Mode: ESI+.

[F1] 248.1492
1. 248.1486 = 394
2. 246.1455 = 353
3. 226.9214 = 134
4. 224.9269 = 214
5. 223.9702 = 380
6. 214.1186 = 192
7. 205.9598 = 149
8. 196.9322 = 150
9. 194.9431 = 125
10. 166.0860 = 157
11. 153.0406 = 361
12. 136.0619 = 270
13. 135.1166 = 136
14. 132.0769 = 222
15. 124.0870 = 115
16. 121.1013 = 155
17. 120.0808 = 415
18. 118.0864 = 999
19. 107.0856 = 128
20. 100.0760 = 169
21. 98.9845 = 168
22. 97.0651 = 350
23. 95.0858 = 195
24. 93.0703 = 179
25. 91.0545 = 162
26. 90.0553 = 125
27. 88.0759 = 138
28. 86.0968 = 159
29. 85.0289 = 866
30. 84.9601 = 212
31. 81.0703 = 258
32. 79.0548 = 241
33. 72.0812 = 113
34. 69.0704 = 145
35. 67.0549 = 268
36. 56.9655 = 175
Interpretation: Ion formula probably C11H22NO5+. Elutes at 60 s.
Fragment ions: m/z 248.1486 C11H22NO5+ precursor; m/z 166.0860 C9H12NO2+ loss of C2H10O3; m/z 135.1166 C10H15+ loss of CH7NO5; m/z 121.1013 C9H13+ loss of C2H9NO5; m/z 120.0808 C8H10N+ loss of C3H12O5; m/z 118.0864 C5H12NO2+ loss of C6H10O3; m/z 107.0856 C8H11+ loss of C3H11NO5; m/z 100.0760 C5H10NO+ loss of C6H12O4; m/z 97.0651 C6H9O+ loss of C5H13NO4; m/z 95.0858 C7H11+ loss of C4H11NO5; m/z 93.0703 C7H9+ loss of C4H13NO5; m/z 91.0545 C7H7+ loss of C4H15NO5; m/z 90.0553 C3H8NO2+ loss of C8H14O3; m/z 88.0759 C4H10NO+ loss of C7H12O4; m/z 86.0968 C5H12N+ loss of C6H10O5; m/z 85.0289 C4H5O2+ loss of C7H17NO3; m/z 81.0703 C6H9+ loss of C5H13NO5; m/z 79.0548 C6H7+ loss of C5H15NO5; m/z 72.0812 C4H10N+ loss of C7H12O5; m/z 69.0704 C5H9+ loss of C6H13NO5; m/z 67.0549 C5H7+ loss of C6H15NO5

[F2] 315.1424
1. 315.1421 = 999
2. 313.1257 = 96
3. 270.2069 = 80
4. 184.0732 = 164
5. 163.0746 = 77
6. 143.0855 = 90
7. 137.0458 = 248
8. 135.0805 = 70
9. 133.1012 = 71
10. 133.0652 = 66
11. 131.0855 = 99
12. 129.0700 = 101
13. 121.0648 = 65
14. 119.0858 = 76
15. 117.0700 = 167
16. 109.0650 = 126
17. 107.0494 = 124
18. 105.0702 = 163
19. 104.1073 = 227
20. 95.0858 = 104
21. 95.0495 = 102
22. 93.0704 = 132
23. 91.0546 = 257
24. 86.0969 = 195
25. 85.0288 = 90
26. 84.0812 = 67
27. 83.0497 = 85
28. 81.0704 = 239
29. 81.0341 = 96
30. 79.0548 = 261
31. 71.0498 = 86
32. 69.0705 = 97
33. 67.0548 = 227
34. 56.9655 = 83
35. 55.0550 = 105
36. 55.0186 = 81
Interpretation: Losses from the precursor: C6H12O6 to 135.0805. Low-mass fragments fit 143.0855 C11H11+, 133.1012 C10H13+, 131.0855 C10H11+, 129.0700 C10H9+, 119.0858 C9H11+, 117.0700 C9H9+, 109.0650 C7H9O+, 107.0494 C7H7O+, 105.0702 C8H9+, 104.1073 C5H14NO+, 95.0858 C7H11+, 95.0495 C6H7O+, 93.0704 C7H9+, 91.0546 C7H7+, 86.0969 C5H12N+, 85.0288 C4H5O2+, 84.0812 C5H10N+, 83.0497 C5H7O+, 81.0704 C6H9+, 81.0341 C5H5O+, 79.0548 C6H7+, 71.0498 C4H7O+, 69.0705 C5H9+, 67.0548 C5H7+, 55.0550 C4H7+, 55.0186 C3H3O+. Commonly read as 104.1073 (choline), 91.0546 (benzyl or tropylium), 84.0812 (lysine or pipecolate immonium), though other structures fit. Elutes at 142 s.

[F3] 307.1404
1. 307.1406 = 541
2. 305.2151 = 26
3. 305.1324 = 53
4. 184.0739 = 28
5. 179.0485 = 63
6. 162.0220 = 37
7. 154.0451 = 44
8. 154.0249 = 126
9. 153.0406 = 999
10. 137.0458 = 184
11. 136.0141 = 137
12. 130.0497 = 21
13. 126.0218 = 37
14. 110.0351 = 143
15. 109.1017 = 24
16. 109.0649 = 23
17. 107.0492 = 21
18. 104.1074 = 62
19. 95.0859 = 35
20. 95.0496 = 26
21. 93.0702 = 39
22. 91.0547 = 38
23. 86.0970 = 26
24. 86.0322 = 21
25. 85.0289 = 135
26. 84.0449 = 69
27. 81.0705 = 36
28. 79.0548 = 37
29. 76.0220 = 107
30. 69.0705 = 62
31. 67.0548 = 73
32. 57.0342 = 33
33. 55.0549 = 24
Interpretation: Low-mass fragments fit 110.0351 C4H4N3O+, 104.1074 C5H14NO+, 85.0289 C4H5O2+, 84.0449 C4H6NO+, 69.0705 C5H9+, 67.0548 C5H7+. Elutes at 135 s.

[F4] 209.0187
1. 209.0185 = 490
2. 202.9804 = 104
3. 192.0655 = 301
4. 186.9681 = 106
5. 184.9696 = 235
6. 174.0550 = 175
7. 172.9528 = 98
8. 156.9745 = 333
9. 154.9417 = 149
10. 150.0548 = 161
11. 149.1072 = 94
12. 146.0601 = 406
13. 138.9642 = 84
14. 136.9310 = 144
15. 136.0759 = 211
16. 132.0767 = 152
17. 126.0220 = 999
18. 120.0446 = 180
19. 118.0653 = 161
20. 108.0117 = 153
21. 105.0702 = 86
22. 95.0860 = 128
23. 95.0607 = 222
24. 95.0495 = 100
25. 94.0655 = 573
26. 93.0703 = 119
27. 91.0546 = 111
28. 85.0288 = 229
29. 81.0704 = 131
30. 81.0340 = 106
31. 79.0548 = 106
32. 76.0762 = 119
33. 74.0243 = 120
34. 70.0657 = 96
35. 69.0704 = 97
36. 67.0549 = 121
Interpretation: Low-mass fragments fit 85.0288 C4H5O2+, 74.0243 C2H4NO2+. Elutes at 22 s.

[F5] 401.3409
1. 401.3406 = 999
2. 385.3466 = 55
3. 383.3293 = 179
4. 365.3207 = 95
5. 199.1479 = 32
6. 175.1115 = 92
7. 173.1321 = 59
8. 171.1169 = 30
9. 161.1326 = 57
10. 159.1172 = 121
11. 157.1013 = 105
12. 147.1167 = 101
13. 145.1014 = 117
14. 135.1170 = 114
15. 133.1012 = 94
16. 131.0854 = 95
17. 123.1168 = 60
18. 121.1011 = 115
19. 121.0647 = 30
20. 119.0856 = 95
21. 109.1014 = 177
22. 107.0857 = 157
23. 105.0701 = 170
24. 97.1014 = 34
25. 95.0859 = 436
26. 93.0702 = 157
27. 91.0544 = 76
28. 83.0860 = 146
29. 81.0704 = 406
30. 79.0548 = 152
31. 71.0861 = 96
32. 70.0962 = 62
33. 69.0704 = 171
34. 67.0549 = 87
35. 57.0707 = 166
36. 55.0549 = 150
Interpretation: [M+H]+ of C27H44O2; a weak lead is 7-Oxocholesterol, CC(C)CCCC(C)C1CCC2C3C(=O)C=C4CC(O)CCC4(C)C3CCC12C or something close to it. Class: Steroids and steroid derivatives. Elutes at 4 s.
Fragment ions: m/z 401.3406 C27H45O2+ precursor; m/z 365.3207 C27H41+ loss of 2 H2O; m/z 199.1479 C15H19+; m/z 175.1115 C12H15O+; m/z 173.1321 C13H17+; m/z 171.1169 C13H15+; m/z 161.1326 C12H17+; m/z 159.1172 C12H15+; m/z 157.1013 C12H13+; m/z 147.1167 C11H15+; m/z 145.1014 C11H13+; m/z 135.1170 C10H15+; m/z 133.1012 C10H13+; m/z 131.0854 C10H11+; m/z 123.1168 C9H15+; m/z 121.1011 C9H13+; m/z 121.0647 C8H9O+; m/z 119.0856 C9H11+; m/z 109.1014 C8H13+; m/z 107.0857 C8H11+; m/z 105.0701 C8H9+; m/z 97.1014 C7H13+; m/z 95.0859 C7H11+; m/z 93.0702 C7H9+; m/z 91.0544 C7H7+; m/z 83.0860 C6H11+; m/z 81.0704 C6H9+; m/z 79.0548 C6H7+; m/z 71.0861 C5H11+; m/z 69.0704 C5H9+; m/z 67.0549 C5H7+; m/z 57.0707 C4H9+; m/z 55.0549 C4H7+

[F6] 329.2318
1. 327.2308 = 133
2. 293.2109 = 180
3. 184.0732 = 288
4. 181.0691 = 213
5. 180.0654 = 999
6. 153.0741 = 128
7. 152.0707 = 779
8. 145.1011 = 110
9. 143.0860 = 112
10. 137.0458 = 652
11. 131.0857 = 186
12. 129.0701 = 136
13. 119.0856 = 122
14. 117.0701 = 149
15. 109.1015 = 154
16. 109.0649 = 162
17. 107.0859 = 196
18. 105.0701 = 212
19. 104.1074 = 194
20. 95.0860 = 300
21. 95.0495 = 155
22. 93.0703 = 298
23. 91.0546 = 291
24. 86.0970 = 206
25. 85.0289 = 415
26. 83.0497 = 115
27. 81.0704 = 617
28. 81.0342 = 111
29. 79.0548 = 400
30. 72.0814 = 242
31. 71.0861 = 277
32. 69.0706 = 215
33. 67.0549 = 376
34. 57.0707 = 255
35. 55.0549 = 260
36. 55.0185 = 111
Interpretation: Losses from the precursor: 2 H2O to 293.2109. Low-mass fragments fit 143.0860 C11H11+, 131.0857 C10H11+, 129.0701 C10H9+, 119.0856 C9H11+, 117.0701 C9H9+, 109.1015 C8H13+, 109.0649 C7H9O+, 107.0859 C8H11+, 105.0701 C8H9+, 104.1074 C5H14NO+, 95.0860 C7H11+, 95.0495 C6H7O+, 93.0703 C7H9+, 91.0546 C7H7+, 86.0970 C5H12N+, 85.0289 C4H5O2+, 83.0497 C5H7O+, 81.0704 C6H9+, 81.0342 C5H5O+, 79.0548 C6H7+, 72.0814 C4H10N+, 71.0861 C5H11+, 69.0706 C5H9+, 67.0549 C5H7+, 57.0707 C4H9+, 55.0549 C4H7+, 55.0185 C3H3O+. Commonly read as 104.1074 (choline), 91.0546 (benzyl or tropylium), though other structures fit. Elutes at 157 s.

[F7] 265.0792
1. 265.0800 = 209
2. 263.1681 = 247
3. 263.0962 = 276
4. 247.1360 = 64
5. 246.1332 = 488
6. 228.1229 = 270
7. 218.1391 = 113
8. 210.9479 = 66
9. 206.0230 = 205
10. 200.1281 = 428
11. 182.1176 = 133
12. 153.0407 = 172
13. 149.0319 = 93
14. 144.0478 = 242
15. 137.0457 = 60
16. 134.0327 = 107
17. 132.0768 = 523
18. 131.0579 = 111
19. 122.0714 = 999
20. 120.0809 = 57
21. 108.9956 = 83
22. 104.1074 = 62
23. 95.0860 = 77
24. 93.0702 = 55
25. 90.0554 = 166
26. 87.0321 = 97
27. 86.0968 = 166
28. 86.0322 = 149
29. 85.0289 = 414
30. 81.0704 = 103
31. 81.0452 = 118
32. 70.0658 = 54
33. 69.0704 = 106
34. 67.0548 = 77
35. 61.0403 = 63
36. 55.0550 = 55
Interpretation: Ion formula probably C10H14N2NaO5+. Elutes at 27 s.

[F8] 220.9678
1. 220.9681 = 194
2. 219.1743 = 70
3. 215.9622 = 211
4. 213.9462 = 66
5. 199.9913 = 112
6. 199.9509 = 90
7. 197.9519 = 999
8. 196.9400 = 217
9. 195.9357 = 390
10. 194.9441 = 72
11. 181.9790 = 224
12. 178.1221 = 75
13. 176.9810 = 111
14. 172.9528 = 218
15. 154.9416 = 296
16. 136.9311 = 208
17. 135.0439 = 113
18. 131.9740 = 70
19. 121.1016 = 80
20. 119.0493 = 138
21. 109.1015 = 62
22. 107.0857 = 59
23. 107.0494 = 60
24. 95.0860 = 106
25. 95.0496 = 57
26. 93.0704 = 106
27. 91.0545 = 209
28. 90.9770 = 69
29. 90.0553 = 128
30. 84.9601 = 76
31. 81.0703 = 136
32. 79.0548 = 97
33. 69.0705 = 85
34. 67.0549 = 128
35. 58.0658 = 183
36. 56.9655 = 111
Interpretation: Probably not a sample metabolite as such: iron adduct ion, FeC4H9N2O3S+. Elutes at 104 s.

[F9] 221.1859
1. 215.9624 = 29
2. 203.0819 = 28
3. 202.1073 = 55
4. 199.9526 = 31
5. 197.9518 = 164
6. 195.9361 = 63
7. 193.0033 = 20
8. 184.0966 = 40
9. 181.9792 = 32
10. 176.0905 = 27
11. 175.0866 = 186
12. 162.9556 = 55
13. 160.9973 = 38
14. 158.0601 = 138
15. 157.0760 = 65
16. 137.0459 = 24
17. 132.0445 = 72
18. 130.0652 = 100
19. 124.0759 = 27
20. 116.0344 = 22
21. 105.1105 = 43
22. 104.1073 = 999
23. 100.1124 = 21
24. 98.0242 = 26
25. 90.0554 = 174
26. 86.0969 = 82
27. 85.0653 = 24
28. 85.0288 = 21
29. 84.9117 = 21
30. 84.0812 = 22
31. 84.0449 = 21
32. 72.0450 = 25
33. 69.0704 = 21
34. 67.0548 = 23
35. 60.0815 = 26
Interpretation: Low-mass fragments fit 104.1073 C5H14NO+, 90.0554 C3H8NO2+, 86.0969 C5H12N+. Commonly read as 104.1073 (choline), though other structures fit. Elutes at 20 s.

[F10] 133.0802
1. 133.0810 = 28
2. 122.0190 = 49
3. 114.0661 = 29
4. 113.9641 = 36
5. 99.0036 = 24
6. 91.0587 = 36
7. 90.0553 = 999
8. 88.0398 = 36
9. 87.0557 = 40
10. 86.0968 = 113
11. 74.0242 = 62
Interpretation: [M+H]+ of C4H9N3O2; best candidate, uncertain: Creatine, CN(CC(=O)O)C(=N)N. The selected precursor is its M+1 isotope peak. Elutes at 108 s.

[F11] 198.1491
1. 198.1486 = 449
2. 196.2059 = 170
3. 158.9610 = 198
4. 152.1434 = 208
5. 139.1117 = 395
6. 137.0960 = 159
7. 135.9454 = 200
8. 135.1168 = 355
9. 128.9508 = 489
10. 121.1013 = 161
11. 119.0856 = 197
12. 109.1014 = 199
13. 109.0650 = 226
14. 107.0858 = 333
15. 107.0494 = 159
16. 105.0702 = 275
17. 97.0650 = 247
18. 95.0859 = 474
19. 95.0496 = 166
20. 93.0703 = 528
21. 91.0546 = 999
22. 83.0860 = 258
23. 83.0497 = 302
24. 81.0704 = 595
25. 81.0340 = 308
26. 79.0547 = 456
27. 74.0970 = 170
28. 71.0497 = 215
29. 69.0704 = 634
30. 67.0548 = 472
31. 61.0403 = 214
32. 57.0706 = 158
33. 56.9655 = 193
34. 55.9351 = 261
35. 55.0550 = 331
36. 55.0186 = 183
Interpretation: Ion formula probably C11H20NO2+. Elutes at 144 s.
Fragment ions: m/z 198.1486 C11H20NO2+ precursor; m/z 152.1434 C10H18N+ loss of CH2O2; m/z 139.1117 C9H15O+ loss of C2H5NO; m/z 137.0960 C9H13O+ loss of C2H7NO; m/z 135.1168 C10H15+ loss of CH5NO2; m/z 121.1013 C9H13+ loss of C2H7NO2; m/z 119.0856 C9H11+ loss of C2H9NO2; m/z 109.1014 C8H13+ loss of C3H7NO2; m/z 109.0650 C7H9O+ loss of C4H11NO; m/z 107.0858 C8H11+ loss of C3H9NO2; m/z 107.0494 C7H7O+ loss of C4H13NO; m/z 105.0702 C8H9+ loss of C3H11NO2; m/z 97.0650 C6H9O+ loss of C5H11NO; m/z 95.0859 C7H11+ loss of C4H9NO2; m/z 95.0496 C6H7O+ loss of C5H13NO; m/z 93.0703 C7H9+ loss of C4H11NO2; m/z 91.0546 C7H7+ loss of C4H13NO2; m/z 83.0860 C6H11+ loss of C5H9NO2; m/z 83.0497 C5H7O+ loss of C6H13NO; m/z 81.0704 C6H9+ loss of C5H11NO2; m/z 81.0340 C5H5O+ loss of C6H15NO; m/z 79.0547 C6H7+ loss of C5H13NO2; m/z 74.0970 C4H12N+ loss of C7H8O2; m/z 71.0497 C4H7O+ loss of C7H13NO; m/z 69.0704 C5H9+ loss of C6H11NO2; m/z 67.0548 C5H7+ loss of C6H13NO2; m/z 57.0706 C4H9+ loss of C7H11NO2; m/z 55.0550 C4H7+ loss of C7H13NO2; m/z 55.0186 C3H3O+ loss of C8H17NO

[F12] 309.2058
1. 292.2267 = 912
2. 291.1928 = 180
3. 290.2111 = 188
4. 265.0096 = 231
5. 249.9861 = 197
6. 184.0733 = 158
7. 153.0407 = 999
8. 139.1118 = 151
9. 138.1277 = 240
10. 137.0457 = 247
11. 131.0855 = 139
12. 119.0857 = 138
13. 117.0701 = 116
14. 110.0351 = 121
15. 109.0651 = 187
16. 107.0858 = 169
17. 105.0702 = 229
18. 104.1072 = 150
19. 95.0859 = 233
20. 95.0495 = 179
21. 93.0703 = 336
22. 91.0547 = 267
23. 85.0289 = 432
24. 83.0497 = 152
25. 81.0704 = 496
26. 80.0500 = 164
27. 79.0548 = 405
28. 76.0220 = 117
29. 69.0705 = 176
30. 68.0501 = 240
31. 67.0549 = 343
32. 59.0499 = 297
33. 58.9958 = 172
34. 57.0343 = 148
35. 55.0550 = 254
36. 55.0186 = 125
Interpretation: C18H29O4+; most likely C18H28O4 as [M+H]+. No structure assigned. Elutes at 144 s.
Fragment ions: m/z 184.0733 C9H12O4+•; m/z 139.1118 C9H15O+ loss of C9H14O3; m/z 131.0855 C10H11+ loss of C8H18O4; m/z 119.0857 C9H11+ loss of C9H18O4; m/z 117.0701 C9H9+ loss of C9H20O4; m/z 109.0651 C7H9O+; m/z 107.0858 C8H11+; m/z 105.0702 C8H9+; m/z 95.0859 C7H11+; m/z 95.0495 C6H7O+; m/z 93.0703 C7H9+; m/z 91.0547 C7H7+; m/z 85.0289 C4H5O2+; m/z 83.0497 C5H7O+; m/z 81.0704 C6H9+; m/z 79.0548 C6H7+; m/z 69.0705 C5H9+; m/z 67.0549 C5H7+; m/z 59.0499 C3H7O+; m/z 57.0343 C3H5O+; m/z 55.0550 C4H7+; m/z 55.0186 C3H3O+

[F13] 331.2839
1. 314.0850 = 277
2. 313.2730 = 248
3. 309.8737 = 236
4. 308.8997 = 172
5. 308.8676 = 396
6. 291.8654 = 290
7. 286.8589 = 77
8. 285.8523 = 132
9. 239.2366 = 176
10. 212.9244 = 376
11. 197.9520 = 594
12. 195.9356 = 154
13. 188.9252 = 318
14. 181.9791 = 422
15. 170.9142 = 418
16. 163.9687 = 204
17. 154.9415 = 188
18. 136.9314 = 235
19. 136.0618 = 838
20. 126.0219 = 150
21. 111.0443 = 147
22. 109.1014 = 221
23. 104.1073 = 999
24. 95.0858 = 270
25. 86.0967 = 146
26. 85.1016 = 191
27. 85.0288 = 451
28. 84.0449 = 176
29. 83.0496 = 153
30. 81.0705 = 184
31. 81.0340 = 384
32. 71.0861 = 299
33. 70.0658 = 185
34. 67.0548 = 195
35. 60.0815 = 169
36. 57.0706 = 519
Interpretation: Low-mass fragments fit 111.0443 C6H7O2+, 109.1014 C8H13+, 104.1073 C5H14NO+, 95.0858 C7H11+, 86.0967 C5H12N+, 85.1016 C6H13+, 85.0288 C4H5O2+, 84.0449 C4H6NO+, 83.0496 C5H7O+, 81.0705 C6H9+, 81.0340 C5H5O+, 71.0861 C5H11+, 70.0658 C4H8N+, 67.0548 C5H7+, 60.0815 C3H10N+, 57.0706 C4H9+. Commonly read as 104.1073 (choline), 85.0288 (the acylcarnitine marker), 84.0449 (glutamate or glutamine fragment), though other structures fit. Elutes at 14 s.

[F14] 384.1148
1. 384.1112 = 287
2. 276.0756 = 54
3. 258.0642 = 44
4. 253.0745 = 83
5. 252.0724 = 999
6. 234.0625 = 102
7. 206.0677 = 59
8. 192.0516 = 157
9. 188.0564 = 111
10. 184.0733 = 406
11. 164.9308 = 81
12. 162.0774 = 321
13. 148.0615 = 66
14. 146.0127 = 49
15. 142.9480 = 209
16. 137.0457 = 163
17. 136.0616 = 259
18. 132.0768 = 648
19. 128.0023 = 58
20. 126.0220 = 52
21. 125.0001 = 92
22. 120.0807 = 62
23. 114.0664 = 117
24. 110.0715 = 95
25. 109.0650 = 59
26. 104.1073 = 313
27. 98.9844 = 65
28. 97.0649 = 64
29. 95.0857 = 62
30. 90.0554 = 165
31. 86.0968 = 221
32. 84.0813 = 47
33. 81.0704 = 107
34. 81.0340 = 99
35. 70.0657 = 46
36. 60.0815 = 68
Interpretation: Candidate ion formulas, none certain: C14H18N5O8+ 0.79. Top candidate: [M+H]+ of C14H17N5O8. Under C14H18N5O8+: assigned ions: 206.0677 C8H8N5O2+, 132.0768 C4H10N3O2+, 120.0807 C8H10N+, 114.0664 C4H8N3O+, 110.0715 C5H8N3+, 109.0650 C7H9O+, 97.0649 C6H9O+, 95.0857 C7H11+, 90.0554 C3H8NO2+, 86.0968 C5H12N+, 84.0813 C5H10N+, 81.0704 C6H9+, 81.0340 C5H5O+, 70.0657 C4H8N+, 60.0815 C3H10N+. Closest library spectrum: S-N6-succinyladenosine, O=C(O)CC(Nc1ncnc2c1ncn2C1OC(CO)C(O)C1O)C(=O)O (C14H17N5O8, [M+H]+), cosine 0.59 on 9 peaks; too weak to name it. Elutes at 28 s.

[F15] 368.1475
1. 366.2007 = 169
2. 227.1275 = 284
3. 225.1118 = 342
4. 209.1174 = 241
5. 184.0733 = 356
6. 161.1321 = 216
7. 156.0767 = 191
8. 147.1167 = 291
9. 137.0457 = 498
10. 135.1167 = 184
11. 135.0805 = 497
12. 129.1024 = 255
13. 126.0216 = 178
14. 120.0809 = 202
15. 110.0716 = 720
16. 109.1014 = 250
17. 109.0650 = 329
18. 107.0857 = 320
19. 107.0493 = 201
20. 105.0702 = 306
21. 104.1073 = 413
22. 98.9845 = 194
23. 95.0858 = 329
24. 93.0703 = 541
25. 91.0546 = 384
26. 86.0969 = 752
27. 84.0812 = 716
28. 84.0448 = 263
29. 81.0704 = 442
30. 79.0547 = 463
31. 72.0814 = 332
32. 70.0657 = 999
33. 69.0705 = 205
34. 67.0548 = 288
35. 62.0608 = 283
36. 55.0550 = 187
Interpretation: Low-mass fragments fit 156.0767 C6H10N3O2+, 147.1167 C11H15+, 135.1167 C10H15+, 120.0809 C8H10N+, 110.0716 C5H8N3+, 109.1014 C8H13+, 109.0650 C7H9O+, 107.0857 C8H11+, 107.0493 C7H7O+, 105.0702 C8H9+, 104.1073 C5H14NO+, 95.0858 C7H11+, 93.0703 C7H9+, 91.0546 C7H7+, 86.0969 C5H12N+, 84.0812 C5H10N+, 84.0448 C4H6NO+, 81.0704 C6H9+, 79.0547 C6H7+, 72.0814 C4H10N+, 70.0657 C4H8N+, 69.0705 C5H9+, 67.0548 C5H7+, 62.0608 C2H8NO+, 55.0550 C4H7+. Commonly read as 120.0809 (phenylalanine immonium), 110.0716 (histidine immonium), 104.1073 (choline), though other structures fit. Elutes at 126 s.

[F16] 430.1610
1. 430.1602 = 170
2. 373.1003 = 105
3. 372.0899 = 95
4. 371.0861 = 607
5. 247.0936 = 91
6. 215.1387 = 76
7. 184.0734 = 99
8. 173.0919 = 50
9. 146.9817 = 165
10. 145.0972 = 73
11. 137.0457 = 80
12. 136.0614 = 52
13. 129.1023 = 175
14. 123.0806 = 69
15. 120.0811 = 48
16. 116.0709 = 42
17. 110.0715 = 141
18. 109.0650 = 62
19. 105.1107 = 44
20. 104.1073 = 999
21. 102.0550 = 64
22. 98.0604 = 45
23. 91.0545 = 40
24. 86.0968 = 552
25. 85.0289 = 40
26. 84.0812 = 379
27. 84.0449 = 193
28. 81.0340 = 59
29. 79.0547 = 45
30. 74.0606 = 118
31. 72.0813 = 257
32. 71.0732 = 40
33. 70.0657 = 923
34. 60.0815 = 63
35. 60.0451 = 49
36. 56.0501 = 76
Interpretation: Low-mass fragments fit 145.0972 C6H13N2O2+, 110.0715 C5H8N3+, 109.0650 C7H9O+, 104.1073 C5H14NO+, 102.0550 C4H8NO2+, 86.0968 C5H12N+, 84.0812 C5H10N+, 84.0449 C4H6NO+, 81.0340 C5H5O+, 74.0606 C3H8NO+, 72.0813 C4H10N+, 70.0657 C4H8N+, 60.0815 C3H10N+, 56.0501 C3H6N+. Commonly read as 104.1073 (choline), 84.0812 (lysine or pipecolate immonium), 84.0449 (glutamate or glutamine fragment), though other structures fit. Elutes at 125 s.

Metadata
Organism or sample type: Mus musculus
MS platform: Q Exactive
Method: C8 column, positive mode, Q Exactive
Material: heart slices
Latitude and longitude as deposited: 35.19 N, 97.44 W
Treatment: vehicle
Extract: methanol-water (1:1)
Study: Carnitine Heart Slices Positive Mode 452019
